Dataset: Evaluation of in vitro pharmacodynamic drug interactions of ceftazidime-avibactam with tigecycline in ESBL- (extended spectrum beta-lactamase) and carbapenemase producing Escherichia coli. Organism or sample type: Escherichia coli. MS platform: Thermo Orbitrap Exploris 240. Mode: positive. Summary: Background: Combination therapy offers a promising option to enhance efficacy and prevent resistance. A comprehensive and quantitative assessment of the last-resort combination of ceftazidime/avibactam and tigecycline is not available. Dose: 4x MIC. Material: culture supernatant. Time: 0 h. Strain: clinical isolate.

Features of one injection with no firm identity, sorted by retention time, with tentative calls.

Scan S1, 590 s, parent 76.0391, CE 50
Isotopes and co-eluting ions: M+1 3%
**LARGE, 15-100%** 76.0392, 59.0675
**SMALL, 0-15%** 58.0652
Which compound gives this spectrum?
Tentative composition C2H6NO2+.

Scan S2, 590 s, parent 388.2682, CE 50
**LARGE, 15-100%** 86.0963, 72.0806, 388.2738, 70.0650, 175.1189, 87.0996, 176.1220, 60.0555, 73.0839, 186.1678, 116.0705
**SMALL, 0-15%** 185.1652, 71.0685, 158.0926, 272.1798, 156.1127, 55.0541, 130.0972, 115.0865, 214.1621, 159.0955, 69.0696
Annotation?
Small ions: 158.0926 C6H12N3O2+, 156.1127 C7H14N3O+, 130.0972 C5H12N3O+, 116.0705 C5H10NO2+, 115.0865 C5H11N2O+, 86.0963 C5H12N+, 72.0806 C4H10N+, 70.0650 C4H8N+, 55.0541 C4H7+. No formula scored well. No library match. The spectrum may be mixed.

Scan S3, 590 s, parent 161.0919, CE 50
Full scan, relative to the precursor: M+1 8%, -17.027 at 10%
**LARGE, 15-100%** 44.0494 [C2H6N+]
**SMALL, 0-15%** 90.0551 [C3H8NO2+], 102.0946, 156.0511
Best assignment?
C6H13N2O3+; most likely C6H12N2O3 as [M+H]+. No structure assigned. A better scan would help confirm this.
Ranked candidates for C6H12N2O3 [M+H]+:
  alanyl-L-alanine, CC(N)C(=O)NC(C)C(=O)O: 0.17
  something else: 0.83
